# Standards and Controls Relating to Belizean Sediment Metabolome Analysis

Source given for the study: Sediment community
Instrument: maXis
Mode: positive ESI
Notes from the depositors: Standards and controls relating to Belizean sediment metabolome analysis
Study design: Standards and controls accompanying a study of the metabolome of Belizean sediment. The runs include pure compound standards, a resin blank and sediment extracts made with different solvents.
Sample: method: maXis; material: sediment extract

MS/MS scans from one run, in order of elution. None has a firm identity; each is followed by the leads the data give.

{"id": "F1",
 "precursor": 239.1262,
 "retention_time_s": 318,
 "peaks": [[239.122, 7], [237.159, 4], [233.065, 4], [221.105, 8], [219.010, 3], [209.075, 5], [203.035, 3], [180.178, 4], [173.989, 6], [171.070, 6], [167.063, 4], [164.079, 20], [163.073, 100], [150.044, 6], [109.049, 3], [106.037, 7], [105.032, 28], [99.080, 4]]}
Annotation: Ion formula probably C13H19O4+. May be an in-source fragment. Much of the strong signal is not assigned to this ion.

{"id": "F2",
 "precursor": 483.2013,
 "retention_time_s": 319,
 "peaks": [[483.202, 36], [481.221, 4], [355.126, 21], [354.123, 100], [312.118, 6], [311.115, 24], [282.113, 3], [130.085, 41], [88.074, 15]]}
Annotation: [M+H]+ of C28H26N4O4; probably 7-Hydroxystaurosporine, CNC1CC2OC(C)(C1OC)n1c3ccccc3c3c4c(c5c6ccccc6n2c5c31)C(=O)NC4O or a near isomer. (p = 0.76).
Peaks:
  m/z 130.085 C6H12NO2+
  m/z 311.115 C21H15N2O+ (loss of C7H12N2O3)
  m/z 483.202 C28H27N4O4+ precursor

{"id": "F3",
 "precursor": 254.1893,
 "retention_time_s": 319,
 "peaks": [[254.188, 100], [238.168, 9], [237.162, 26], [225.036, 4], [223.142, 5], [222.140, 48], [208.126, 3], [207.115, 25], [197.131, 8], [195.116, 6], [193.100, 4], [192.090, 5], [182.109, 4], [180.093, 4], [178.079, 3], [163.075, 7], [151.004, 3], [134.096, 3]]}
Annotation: The ion is C18H24N+.

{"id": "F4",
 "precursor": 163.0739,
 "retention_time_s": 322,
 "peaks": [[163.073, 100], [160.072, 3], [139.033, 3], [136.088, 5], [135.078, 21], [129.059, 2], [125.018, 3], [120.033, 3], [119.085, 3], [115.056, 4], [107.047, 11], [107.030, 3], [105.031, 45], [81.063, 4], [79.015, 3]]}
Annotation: Losses from the precursor: CO to 135.078. By mass alone: 119.085 C9H11+.

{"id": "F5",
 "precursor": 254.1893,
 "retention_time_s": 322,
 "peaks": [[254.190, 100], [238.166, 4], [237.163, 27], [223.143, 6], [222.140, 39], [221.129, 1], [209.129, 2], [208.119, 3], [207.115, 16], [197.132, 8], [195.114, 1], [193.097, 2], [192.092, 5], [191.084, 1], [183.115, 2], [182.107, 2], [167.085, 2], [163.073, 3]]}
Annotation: The ion is C18H24N+.

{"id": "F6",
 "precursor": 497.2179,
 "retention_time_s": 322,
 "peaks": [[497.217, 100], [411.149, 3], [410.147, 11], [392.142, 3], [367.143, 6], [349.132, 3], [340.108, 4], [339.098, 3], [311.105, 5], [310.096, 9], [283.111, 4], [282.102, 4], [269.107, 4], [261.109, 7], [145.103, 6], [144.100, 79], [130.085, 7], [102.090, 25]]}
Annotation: Likely formula C29H28N4O4 ([M+H]+, ion C29H29N4O4+). Class: Indoles and derivatives. (p = 0.73).
Candidates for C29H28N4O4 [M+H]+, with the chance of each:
  0.13 4'-N-methyl-5'-hydroxystaurosporine, COC1C(N(C)C)C(O)C2OC1(C)n1c3ccccc3c3c4c(c5c6ccccc6n2c5c31)C(=O)NC4
  0.03 COC1C(N(C)C)CC2OC1(C)n1c3ccccc3c3c4c(c5c6ccccc6n2c5c31)C(=O)NC4O (in silico)
  0.84 other
Peaks:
  m/z 102.090 C5H12NO+
  m/z 130.085 C6H12NO2+
  m/z 144.100 C7H14NO2+
  m/z 282.102 C19H12N3+
  m/z 283.111 C21H15O+
  m/z 310.096 C20H12N3O+ (loss of C9H17NO3)
  m/z 311.105 C22H15O2+ (loss of C7H14N4O2)
  m/z 340.108 C26H14N+ (loss of C3H15N3O4)
  m/z 367.143 C24H19N2O2+ (loss of C5H10N2O2)
  m/z 410.147 C25H20N3O3+ (loss of C4H9NO)
  m/z 497.217 C29H29N4O4+ precursor

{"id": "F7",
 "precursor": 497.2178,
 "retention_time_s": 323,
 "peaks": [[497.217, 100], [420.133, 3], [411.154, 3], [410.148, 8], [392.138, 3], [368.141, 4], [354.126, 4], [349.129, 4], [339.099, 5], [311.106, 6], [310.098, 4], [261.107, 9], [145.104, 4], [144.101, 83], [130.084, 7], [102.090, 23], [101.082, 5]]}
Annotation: Likely formula C29H28N4O4 ([M+H]+, ion C29H29N4O4+). Class: Indoles and derivatives. (p = 0.74).
Candidates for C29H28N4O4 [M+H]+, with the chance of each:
  0.13 4'-N-methyl-5'-hydroxystaurosporine, COC1C(N(C)C)C(O)C2OC1(C)n1c3ccccc3c3c4c(c5c6ccccc6n2c5c31)C(=O)NC4
  0.03 COC1C(N(C)C)CC2OC1(C)n1c3ccccc3c3c4c(c5c6ccccc6n2c5c31)C(=O)NC4O (in silico)
  0.84 other
Peaks:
  m/z 102.090 C5H12NO+
  m/z 144.101 C7H14NO2+
  m/z 339.099 C23H15O3+ (loss of C6H14N4O)
  m/z 354.126 C27H16N+ (loss of C2H13N3O4)
  m/z 368.141 C28H18N+ (loss of CH11N3O4)
  m/z 410.148 C25H20N3O3+ (loss of C4H9NO)
  m/z 497.217 C29H29N4O4+ precursor

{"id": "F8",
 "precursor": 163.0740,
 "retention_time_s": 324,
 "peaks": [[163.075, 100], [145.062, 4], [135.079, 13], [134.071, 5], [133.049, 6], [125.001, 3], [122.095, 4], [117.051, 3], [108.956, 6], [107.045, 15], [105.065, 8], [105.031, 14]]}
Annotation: Losses from the precursor: H2O to 145.062, CO to 135.079. By mass alone: 135.079 C9H11O+.

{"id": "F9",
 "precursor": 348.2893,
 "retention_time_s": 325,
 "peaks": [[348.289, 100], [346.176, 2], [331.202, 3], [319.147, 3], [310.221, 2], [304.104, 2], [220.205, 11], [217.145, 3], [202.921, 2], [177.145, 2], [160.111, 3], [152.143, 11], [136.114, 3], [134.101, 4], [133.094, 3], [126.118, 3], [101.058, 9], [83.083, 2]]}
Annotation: Ion formula probably C22H38NO2+.

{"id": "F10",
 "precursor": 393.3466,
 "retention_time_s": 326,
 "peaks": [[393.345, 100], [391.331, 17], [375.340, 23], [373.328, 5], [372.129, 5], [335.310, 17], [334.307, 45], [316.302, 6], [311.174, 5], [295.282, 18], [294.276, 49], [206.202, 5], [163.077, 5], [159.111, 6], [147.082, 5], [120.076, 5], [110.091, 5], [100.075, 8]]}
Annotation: Ion formula probably C24H45N2O2+. (p = 0.78).
Peaks:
  m/z 100.075 C5H10NO+
  m/z 159.111 C7H15N2O2+
  m/z 294.276 C19H36NO+ (loss of C5H9NO)
  m/z 334.307 C22H40NO+ (loss of C2H5NO)
  m/z 393.345 C24H45N2O2+ precursor

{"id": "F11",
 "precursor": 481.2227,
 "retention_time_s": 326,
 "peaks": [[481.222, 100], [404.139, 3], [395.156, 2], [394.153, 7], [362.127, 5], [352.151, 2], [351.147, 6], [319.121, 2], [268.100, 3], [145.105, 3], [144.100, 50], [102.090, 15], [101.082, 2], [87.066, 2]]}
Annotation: Likely formula C29H28N4O3 ([M+H]+, ion C29H29N4O3+). Class: Indoles and derivatives. (p = 0.79).
Candidates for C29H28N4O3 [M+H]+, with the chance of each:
  0.52 N,N-Dimethylstaurosporine, COC1C(N(C)C)CC2OC1(C)n1c3ccccc3c3c4c(c5c6ccccc6n2c5c31)C(=O)NC4
  0.48 other
Peaks:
  m/z 144.100 C7H14NO2+
  m/z 319.121 C23H15N2+ (loss of C6H14N2O3)
  m/z 351.147 C24H19N2O+ (loss of C5H10N2O2)
  m/z 362.127 C24H16N3O+ (loss of C5H13NO2)
  m/z 481.222 C29H29N4O3+ precursor

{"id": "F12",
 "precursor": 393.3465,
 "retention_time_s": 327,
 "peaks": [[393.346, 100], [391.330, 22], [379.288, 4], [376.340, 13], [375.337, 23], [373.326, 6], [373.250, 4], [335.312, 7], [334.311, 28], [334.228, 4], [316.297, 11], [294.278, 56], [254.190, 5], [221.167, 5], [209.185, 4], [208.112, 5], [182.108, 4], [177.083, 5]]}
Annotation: Ion formula probably C24H45N2O2+.

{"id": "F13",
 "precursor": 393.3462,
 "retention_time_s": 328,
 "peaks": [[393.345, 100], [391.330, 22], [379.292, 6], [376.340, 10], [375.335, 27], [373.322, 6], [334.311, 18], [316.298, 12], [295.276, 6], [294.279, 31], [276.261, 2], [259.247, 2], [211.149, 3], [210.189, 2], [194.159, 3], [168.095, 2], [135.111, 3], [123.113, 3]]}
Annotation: Ion formula probably C24H45N2O2+.

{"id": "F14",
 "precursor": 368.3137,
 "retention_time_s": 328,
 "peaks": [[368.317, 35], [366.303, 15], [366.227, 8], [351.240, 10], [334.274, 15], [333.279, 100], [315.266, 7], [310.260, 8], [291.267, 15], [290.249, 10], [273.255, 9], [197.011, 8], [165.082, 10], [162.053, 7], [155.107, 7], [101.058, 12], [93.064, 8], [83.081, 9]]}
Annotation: Ion formula probably C22H42NO3+. This scan alone may not settle the call.

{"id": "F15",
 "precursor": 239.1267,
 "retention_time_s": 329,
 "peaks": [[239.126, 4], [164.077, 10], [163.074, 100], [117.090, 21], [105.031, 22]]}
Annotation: Candidate ion formulas, none certain: C13H19O4+, score 0.56. The first would be C13H18O4 as [M+H]+. Assuming C13H19O4+: main product ions: 163.074 C10H11O2+, 117.090 C6H13O2+.
